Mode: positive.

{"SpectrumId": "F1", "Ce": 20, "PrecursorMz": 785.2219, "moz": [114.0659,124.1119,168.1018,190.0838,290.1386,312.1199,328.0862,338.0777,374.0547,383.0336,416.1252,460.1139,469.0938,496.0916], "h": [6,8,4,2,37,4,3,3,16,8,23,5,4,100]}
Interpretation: By mass alone: 124.1119 C8H14N+, 114.0659 C4H8N3O+.

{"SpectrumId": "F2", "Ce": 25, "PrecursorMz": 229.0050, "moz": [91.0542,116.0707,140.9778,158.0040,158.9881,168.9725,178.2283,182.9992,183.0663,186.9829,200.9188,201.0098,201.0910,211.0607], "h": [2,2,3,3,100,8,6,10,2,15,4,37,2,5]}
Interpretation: Neutral losses: CO to 201.0098, CH2O2 to 182.9992.

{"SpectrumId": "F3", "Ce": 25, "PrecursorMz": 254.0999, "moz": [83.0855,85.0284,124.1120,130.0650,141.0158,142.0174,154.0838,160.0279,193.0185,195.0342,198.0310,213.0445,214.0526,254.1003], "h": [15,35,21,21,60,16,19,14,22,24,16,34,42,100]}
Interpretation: By mass alone: 130.0650 C9H8N+, 124.1120 C8H14N+, 85.0284 C4H5O2+, 83.0855 C6H11+. Often a marker: 130.0650 (indole methylene); isomers are possible.

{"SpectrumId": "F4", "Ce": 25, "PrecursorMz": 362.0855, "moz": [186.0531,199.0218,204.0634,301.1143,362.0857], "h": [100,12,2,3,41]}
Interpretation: C15H17NNaO8+; most likely C15H17NO8 as [M+Na]+. No structure assigned.
Peak assignments: m/z 362.0857 C15H17NNaO8+ (precursor); m/z 199.0218 C6H8NaO6+; m/z 186.0531 C9H9NNaO2+
Structure candidates for C15H17NO8 [M+Na]+, most likely first: 6-Hydroxy-5-methoxyindole glucuronide, COc1cc2cc[nH]c2cc1OC1OC(C(=O)O)C(O)C(O)C1O: 0.07; 5-Hydroxy-6-methoxyindole glucuronide, COc1cc2[nH]ccc2cc1OC1OC(C(=O)O)C(O)C(O)C1O: 0.03; other: 0.90

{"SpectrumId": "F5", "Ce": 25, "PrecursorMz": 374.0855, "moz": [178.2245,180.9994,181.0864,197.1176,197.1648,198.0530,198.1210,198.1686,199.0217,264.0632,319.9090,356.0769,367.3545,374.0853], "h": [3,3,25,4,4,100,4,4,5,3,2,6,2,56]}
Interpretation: C16H17NNaO8+; most likely C16H17NO8 as [M+Na]+. No structure assigned.
Peak assignments: m/z 374.0853 C16H17NNaO8+ (precursor); m/z 199.0217 C6H8NaO6+; m/z 198.0530 C10H9NNaO2+; m/z 181.0864 C10H13O3+
Structure candidates for C16H17NO8 [M+Na]+, most likely first: Cc1cc(=O)oc2cc(NC(=O)C3OC(O)C(O)C(O)C3O)ccc12 (in silico): 0.12; other: 0.88

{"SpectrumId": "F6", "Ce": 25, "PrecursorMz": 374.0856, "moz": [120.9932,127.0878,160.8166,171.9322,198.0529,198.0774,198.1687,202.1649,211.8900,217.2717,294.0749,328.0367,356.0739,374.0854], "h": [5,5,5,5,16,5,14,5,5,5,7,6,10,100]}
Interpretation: Composition C16H17NNaO8+; not identified further. This scan alone may not settle the call.

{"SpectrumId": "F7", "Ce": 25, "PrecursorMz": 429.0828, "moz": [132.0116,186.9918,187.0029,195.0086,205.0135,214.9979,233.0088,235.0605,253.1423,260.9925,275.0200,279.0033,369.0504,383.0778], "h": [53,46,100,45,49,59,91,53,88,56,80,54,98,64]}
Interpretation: Neutral losses: CH2O2 to 383.0778.

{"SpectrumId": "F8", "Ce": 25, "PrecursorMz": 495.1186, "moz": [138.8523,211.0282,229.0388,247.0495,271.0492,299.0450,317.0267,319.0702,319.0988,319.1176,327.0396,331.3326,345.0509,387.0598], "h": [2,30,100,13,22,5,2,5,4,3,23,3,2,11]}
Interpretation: Formula candidates: C20H23N4O9S+ (80% of fragment height).

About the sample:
Organism listed for the study: Homo sapiens
Data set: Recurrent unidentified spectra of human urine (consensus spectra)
